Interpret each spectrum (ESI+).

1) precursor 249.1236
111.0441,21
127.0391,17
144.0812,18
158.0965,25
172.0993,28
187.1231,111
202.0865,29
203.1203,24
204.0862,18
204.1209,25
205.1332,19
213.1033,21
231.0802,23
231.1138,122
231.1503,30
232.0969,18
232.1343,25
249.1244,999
Ion C13H17N2O3+, likely [M+H]+ of C13H16N2O3; structure open. RT 1.2 min.
Peak assignments: 249.1244 C13H17N2O3+ precursor; 232.0969 C13H14NO3+; 231.1138 C13H15N2O2+; 213.1033 C13H13N2O+; 205.1332 C12H17N2O+; 202.0865 C12H12NO2+; 187.1231 C12H15N2+; 172.0993 C11H12N2+•; 158.0965 C11H12N+; 144.0812 C10H10N+; 127.0391 C6H7O3+; 111.0441 C6H7O2+

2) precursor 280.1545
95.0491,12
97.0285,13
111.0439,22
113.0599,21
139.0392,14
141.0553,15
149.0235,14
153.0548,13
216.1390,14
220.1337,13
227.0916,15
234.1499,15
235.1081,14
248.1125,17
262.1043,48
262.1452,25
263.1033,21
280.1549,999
The ion is C15H22NO4+. RT 1.3 min.
Peak assignments: 280.1549 C15H22NO4+ precursor; 234.1499 C14H20NO2+; 220.1337 C13H18NO2+; 216.1390 C14H18NO+; 153.0548 C8H9O3+; 149.0235 C8H5O3+; 141.0553 C7H9O3+; 139.0392 C7H7O3+; 113.0599 C6H9O2+; 111.0439 C6H7O2+; 97.0285 C5H5O2+; 95.0491 C6H7O+

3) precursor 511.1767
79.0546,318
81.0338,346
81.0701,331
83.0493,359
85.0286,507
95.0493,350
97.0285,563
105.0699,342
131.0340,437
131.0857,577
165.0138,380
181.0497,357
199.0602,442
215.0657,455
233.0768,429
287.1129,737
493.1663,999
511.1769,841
Losses from the precursor: H2O to 493.1663. Low-mass fragments fit 131.0857 C10H11+, 131.0340 C5H7O4+, 105.0699 C8H9+, 97.0285 C5H5O2+, 95.0493 C6H7O+, 85.0286 C4H5O2+, 83.0493 C5H7O+, 81.0701 C6H9+, 81.0338 C5H5O+, 79.0546 C6H7+. Formula: undetermined. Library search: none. RT 1.4 min.

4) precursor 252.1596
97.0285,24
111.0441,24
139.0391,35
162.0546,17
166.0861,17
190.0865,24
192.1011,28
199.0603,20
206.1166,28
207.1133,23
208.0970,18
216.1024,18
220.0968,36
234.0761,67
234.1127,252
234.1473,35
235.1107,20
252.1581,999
Losses from the precursor: C2H6O to 206.1166. Low-mass fragments fit 139.0391 C7H7O3+, 111.0441 C6H7O2+, 97.0285 C5H5O2+. Formula: undetermined. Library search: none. RT 1.4 min.

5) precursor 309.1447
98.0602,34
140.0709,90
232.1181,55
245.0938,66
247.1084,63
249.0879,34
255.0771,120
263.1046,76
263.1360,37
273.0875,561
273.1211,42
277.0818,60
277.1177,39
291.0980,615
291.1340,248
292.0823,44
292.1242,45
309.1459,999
The ion is C15H21N2O5+. This scan alone may not settle the call. RT 1.4 min.

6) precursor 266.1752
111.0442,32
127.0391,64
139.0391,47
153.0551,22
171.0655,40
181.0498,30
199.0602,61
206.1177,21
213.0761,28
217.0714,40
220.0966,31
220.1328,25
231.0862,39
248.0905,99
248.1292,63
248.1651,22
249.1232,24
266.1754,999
Ion formula probably C15H24NO3+. RT 1.5 min.

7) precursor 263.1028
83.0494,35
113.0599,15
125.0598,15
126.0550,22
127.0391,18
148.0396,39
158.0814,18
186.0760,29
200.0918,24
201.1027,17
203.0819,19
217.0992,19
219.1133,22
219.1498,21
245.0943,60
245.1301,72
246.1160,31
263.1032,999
The ion is C13H15N2O4+. RT 1.5 min.
Peak assignments: 263.1032 C13H15N2O4+ precursor; 219.1133 C12H15N2O2+; 203.0819 C11H11N2O2+; 201.1027 C12H13N2O+; 186.0760 C8H12NO4+; 158.0814 C7H12NO3+; 148.0396 C8H6NO2+; 127.0391 C6H7O3+; 126.0550 C6H8NO2+; 125.0598 C7H9O2+; 113.0599 C6H9O2+; 83.0494 C5H7O+

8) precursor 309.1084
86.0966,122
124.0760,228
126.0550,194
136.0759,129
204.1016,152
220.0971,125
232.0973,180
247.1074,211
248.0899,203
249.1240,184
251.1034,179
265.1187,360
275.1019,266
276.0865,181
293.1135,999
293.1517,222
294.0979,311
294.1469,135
Ion formula probably C14H17N2O6+. RT 1.5 min.
Peak assignments: 265.1187 C13H17N2O4+; 251.1034 C12H15N2O4+; 247.1074 C13H15N2O3+; 232.0973 C13H14NO3+; 220.0971 C12H14NO3+; 204.1016 C12H14NO2+; 136.0759 C8H10NO+; 126.0550 C6H8NO2+; 124.0760 C7H10NO+; 86.0966 C5H12N+

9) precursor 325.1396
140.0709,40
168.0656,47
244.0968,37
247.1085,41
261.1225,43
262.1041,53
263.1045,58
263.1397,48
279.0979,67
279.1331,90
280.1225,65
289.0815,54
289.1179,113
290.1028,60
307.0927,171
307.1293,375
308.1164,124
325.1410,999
Ion C15H21N2O6+, likely [M+H]+ of C15H20N2O6; structure open. RT 1.5 min.
Peak assignments: 325.1410 C15H21N2O6+ precursor; 307.1293 C15H19N2O5+; 290.1028 C15H16NO5+; 289.1179 C15H17N2O4+; 279.0979 C13H15N2O5+; 263.1397 C14H19N2O3+; 247.1085 C13H15N2O3+; 244.0968 C14H14NO3+; 168.0656 C8H10NO3+; 140.0709 C7H10NO2+

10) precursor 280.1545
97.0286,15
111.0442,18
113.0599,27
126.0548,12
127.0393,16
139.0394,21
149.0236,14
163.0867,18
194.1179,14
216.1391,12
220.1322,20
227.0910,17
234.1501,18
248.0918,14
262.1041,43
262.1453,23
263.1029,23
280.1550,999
The ion is C15H22NO4+. RT 1.5 min.
Peak assignments: 280.1550 C15H22NO4+ precursor; 216.1391 C14H18NO+; 194.1179 C11H16NO2+; 149.0236 C8H5O3+; 139.0394 C7H7O3+; 127.0393 C6H7O3+; 126.0548 C6H8NO2+; 113.0599 C6H9O2+; 111.0442 C6H7O2+; 97.0286 C5H5O2+

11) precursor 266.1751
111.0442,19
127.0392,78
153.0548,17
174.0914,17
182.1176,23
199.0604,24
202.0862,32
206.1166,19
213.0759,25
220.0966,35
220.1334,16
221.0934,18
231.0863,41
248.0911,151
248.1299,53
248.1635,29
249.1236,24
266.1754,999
Ion formula probably C15H24NO3+. RT 1.6 min.

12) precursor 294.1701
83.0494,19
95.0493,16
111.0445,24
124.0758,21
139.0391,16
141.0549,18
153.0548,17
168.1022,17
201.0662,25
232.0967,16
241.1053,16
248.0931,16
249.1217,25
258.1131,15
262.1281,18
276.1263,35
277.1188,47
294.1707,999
Ion formula probably C16H24NO4+. RT 1.6 min.
Peak assignments: 294.1707 C16H24NO4+ precursor; 232.0967 C13H14NO3+; 168.1022 C9H14NO2+; 153.0548 C8H9O3+; 141.0549 C7H9O3+; 139.0391 C7H7O3+; 124.0758 C7H10NO+; 111.0445 C6H7O2+; 95.0493 C6H7O+; 83.0494 C5H7O+

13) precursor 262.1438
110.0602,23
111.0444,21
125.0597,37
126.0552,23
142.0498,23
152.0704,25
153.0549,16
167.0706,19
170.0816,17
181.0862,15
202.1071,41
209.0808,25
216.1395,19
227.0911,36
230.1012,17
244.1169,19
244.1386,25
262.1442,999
Ion formula probably C15H20NO3+. RT 1.6 min.
Peak assignments: 262.1442 C15H20NO3+ precursor; 216.1395 C14H18NO+; 181.0862 C10H13O3+; 170.0816 C8H12NO3+; 167.0706 C9H11O3+; 153.0549 C8H9O3+; 152.0704 C8H10NO2+; 142.0498 C6H8NO3+; 126.0552 C6H8NO2+; 125.0597 C7H9O2+; 111.0444 C6H7O2+; 110.0602 C6H8NO+

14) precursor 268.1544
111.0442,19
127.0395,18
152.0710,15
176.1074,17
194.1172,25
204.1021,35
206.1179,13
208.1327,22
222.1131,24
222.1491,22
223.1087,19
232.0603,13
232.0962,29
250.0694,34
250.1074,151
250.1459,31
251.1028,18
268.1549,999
The ion is C14H22NO4+. RT 1.7 min.

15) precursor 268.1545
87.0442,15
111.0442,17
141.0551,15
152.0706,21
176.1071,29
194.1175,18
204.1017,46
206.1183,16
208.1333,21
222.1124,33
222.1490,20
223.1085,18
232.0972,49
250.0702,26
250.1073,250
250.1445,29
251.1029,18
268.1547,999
The ion is C14H22NO4+. RT 1.8 min.

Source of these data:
Source given for the study: Ocean Environmental Samples
MS platform: Q Exactive
Method: Q Exactive
Project: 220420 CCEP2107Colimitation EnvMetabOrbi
